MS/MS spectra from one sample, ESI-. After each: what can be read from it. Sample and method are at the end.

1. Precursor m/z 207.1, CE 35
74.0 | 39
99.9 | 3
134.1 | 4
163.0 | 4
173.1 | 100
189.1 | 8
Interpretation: Tentative composition C10H11N2OS-. May be an in-source fragment. tR 1795 s.

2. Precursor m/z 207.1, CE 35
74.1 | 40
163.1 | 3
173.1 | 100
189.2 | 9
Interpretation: Tentative composition C10H11N2OS-. May be an in-source fragment. tR 1793 s.

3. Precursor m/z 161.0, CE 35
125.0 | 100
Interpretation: Tentative composition C6H3Cl2O-. May be an in-source fragment. tR 1794 s.

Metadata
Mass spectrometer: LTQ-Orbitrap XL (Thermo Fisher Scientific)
Run details: blank injection
Dataset: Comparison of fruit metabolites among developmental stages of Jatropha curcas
